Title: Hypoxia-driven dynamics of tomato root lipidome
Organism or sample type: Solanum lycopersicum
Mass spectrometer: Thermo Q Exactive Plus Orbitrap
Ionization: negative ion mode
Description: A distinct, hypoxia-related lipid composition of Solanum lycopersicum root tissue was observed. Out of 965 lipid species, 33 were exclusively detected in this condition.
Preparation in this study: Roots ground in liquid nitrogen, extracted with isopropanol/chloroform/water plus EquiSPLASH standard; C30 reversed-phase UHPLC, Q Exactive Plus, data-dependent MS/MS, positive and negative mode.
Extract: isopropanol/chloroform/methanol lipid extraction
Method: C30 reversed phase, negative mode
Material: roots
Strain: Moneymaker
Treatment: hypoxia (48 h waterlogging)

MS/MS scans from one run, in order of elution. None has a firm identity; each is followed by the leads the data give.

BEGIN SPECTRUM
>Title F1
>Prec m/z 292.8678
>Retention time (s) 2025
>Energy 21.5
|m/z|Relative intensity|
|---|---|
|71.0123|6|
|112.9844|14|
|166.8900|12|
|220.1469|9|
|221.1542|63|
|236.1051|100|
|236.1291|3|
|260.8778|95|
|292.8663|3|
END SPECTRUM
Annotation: Reads as inorganic or metal-containing ion. This scan alone may not settle the call. The spectrum may be mixed.

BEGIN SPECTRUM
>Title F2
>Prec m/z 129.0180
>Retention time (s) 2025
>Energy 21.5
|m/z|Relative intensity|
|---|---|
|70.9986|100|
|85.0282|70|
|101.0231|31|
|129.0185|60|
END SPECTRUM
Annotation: Reads as inorganic or metal-containing ion. This scan alone may not settle the call. The spectrum may be mixed.

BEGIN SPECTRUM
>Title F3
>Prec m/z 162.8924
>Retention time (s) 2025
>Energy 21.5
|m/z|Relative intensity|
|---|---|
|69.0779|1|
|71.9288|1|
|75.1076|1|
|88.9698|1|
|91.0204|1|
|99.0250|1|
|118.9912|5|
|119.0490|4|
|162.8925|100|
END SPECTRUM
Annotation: Reads as inorganic or metal-containing ion. This scan alone may not settle the call. The spectrum may be mixed.

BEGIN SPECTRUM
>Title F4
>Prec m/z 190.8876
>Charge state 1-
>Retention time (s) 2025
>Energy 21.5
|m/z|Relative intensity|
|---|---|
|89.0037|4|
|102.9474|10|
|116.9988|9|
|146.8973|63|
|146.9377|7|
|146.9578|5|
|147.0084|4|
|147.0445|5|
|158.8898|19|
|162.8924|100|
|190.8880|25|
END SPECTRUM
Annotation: Reads as inorganic or metal-containing ion.

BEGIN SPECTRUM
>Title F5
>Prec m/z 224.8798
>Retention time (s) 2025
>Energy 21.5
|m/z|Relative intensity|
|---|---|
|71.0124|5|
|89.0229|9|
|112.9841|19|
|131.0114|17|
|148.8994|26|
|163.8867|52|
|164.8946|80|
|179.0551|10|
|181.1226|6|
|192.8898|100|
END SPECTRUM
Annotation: Reads as inorganic or metal-containing ion.

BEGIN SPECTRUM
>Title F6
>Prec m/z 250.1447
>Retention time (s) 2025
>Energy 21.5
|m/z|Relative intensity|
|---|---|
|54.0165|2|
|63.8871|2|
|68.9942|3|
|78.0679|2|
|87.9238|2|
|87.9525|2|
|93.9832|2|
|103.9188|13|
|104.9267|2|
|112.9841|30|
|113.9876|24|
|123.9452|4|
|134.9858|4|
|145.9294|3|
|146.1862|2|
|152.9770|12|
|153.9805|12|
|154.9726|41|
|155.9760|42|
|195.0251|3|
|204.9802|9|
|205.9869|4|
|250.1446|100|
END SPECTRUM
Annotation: Reads as inorganic or metal-containing ion. The spectrum may be mixed.

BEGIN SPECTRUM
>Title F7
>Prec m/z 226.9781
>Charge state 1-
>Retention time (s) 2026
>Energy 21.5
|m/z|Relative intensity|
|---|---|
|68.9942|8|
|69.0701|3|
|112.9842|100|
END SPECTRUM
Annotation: Reads as inorganic or metal-containing ion.

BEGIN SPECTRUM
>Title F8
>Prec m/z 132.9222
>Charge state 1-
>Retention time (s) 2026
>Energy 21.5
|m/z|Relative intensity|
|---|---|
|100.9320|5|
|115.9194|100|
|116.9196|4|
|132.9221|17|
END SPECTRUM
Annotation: Reads as inorganic or metal-containing ion. This scan alone may not settle the call.

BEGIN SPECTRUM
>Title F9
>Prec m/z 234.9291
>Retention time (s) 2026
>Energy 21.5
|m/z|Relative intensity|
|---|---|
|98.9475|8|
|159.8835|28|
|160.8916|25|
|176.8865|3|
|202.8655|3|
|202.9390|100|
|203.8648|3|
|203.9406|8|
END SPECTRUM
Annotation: Reads as inorganic or metal-containing ion.

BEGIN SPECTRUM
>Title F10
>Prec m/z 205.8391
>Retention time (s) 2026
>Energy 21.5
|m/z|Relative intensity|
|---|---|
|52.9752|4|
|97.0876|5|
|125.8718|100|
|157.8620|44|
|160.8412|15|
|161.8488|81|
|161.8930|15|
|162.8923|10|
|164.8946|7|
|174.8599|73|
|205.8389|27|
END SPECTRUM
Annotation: Reads as inorganic or metal-containing ion.

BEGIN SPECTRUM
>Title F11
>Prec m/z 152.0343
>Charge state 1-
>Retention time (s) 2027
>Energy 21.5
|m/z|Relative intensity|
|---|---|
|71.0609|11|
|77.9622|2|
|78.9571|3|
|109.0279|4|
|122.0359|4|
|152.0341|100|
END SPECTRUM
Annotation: Losses from the precursor: HNCO to 109.0279. No confident formula. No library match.

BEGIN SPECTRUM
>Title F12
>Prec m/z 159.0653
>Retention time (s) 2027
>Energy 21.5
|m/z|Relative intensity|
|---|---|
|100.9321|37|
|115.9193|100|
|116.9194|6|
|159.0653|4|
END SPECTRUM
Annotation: Reads as inorganic or metal-containing ion. The spectrum may be mixed.

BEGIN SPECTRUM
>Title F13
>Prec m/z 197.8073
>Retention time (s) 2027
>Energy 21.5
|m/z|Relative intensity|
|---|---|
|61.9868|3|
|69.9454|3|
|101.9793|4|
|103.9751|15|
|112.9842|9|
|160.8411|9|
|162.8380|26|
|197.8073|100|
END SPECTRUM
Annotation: Reads as inorganic or metal-containing ion.

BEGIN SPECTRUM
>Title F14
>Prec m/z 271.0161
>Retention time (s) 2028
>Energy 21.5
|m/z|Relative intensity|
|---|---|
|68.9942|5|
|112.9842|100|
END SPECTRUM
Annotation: Reads as inorganic or metal-containing ion.

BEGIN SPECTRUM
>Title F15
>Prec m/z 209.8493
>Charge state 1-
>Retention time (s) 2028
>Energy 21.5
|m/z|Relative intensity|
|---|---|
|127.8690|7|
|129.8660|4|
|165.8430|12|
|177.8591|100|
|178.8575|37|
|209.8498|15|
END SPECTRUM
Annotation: Reads as inorganic or metal-containing ion.

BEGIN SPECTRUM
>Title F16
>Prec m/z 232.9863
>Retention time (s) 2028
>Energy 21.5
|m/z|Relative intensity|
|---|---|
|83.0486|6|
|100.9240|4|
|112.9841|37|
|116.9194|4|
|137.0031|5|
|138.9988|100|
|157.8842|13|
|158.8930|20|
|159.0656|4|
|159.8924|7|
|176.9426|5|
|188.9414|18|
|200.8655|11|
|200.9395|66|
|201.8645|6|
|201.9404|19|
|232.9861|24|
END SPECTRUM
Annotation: Reads as inorganic or metal-containing ion. The spectrum may be mixed.

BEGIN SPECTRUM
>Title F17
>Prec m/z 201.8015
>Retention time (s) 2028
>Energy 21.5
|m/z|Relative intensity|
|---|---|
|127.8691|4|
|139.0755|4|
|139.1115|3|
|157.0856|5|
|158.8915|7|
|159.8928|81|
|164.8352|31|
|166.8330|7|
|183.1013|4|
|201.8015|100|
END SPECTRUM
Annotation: Reads as inorganic or metal-containing ion. The spectrum may be mixed.

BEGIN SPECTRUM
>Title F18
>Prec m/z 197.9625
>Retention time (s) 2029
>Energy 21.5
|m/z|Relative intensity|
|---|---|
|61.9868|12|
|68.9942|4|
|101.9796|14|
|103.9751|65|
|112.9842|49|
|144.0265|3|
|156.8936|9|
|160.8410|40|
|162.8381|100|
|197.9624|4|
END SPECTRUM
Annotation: Reads as inorganic or metal-containing ion. The spectrum may be mixed.

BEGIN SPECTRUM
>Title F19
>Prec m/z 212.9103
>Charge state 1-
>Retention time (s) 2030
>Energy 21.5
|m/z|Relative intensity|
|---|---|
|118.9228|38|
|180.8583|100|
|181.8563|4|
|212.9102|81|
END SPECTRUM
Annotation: Reads as inorganic or metal-containing ion. The spectrum may be mixed.
